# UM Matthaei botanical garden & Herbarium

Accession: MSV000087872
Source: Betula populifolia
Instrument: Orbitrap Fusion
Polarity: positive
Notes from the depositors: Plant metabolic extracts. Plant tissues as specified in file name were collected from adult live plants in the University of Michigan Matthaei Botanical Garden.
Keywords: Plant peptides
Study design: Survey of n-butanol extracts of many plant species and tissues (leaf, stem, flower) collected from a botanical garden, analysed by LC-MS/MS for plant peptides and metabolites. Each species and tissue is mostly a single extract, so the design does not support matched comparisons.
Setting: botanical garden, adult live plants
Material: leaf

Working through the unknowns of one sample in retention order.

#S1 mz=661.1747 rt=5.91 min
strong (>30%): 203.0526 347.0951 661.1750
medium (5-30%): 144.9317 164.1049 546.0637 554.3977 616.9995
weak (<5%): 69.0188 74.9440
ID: Best ion formula, uncertain: C29H34NaO16+.
Fragment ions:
  203.0526 C6H12NaO6+
  347.0951 C12H20NaO10+
  546.0637 C22H19NaO15+•
  661.1750 C29H34NaO16+ precursor

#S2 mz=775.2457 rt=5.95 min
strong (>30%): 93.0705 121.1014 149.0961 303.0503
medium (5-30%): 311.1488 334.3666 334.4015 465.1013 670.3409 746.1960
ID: Small ions: 121.1014 C9H13+, 93.0705 C7H9+. No formula scored well. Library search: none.

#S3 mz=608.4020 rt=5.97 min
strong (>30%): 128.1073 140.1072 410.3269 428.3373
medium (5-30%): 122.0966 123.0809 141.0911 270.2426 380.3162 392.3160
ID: Small ions: 128.1073 C7H14NO+, 123.0809 C8H11O+, 122.0966 C8H12N+. Tentative formulas, best first: C30H58NO11+, score 0.17. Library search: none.

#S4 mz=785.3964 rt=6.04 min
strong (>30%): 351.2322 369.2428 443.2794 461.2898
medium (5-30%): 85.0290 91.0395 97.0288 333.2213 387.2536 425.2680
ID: Best ion formula, uncertain: C39H61O16+. Class: Steroids and steroid derivatives.
Fragment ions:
  85.0290 C4H5O2+
  91.0395 C3H7O3+
  97.0288 C5H5O2+
  333.2213 C24H29O+
  351.2322 C24H31O2+
  369.2428 C24H33O3+
  387.2536 C24H35O4+
  425.2680 C27H37O4+
  443.2794 C27H39O5+
  461.2898 C27H41O6+

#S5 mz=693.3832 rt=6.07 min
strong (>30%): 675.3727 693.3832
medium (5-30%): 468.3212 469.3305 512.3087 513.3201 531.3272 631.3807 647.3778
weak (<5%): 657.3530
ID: Ion C35H58NaO12+, likely [M+Na]+ of C35H58O12; structure open.
Fragment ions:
  468.3212 C28H45NaO4+•
  513.3201 C29H46NaO6+
  631.3807 C34H56NaO9+
  647.3778 C34H56NaO10+
  675.3727 C35H56NaO11+
  693.3832 C35H58NaO12+ precursor

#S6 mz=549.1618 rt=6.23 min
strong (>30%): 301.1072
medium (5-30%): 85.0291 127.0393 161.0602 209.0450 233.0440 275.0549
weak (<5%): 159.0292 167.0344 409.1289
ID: Ion C26H29O13+, likely [M+H]+ of C26H28O13; structure open.
Fragment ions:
  85.0291 C4H5O2+
  127.0393 C6H7O3+
  159.0292 C6H7O5+
  161.0602 C10H9O2+
  167.0344 C8H7O4+
  209.0450 C10H9O5+
  233.0440 C12H9O5+
  275.0549 C14H11O6+
  301.1072 C17H17O5+
  409.1289 C23H21O7+
Ranked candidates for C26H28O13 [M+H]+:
  0.11 COc1ccc2c(c1OC)OC1c3ccc(OC4OC(COC(=O)CC(=O)O)C(O)C(O)C4O)cc3OCC21
  0.89 other

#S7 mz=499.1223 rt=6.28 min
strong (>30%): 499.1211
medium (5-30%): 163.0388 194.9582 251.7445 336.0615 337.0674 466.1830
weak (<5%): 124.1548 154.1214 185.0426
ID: Best ion formula, uncertain: C23H24NaO11+. This scan alone may not settle the call.
Fragment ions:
  163.0388 C9H7O3+
  185.0426 C6H10NaO5+
  336.0615 C17H13NaO6+•
  337.0674 C17H14NaO6+
  499.1211 C23H24NaO11+ precursor

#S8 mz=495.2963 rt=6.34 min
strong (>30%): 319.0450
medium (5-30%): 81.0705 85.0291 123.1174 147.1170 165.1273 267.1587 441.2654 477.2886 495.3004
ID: Best ion formula, uncertain: C27H43O8+. This scan alone may not settle the call.
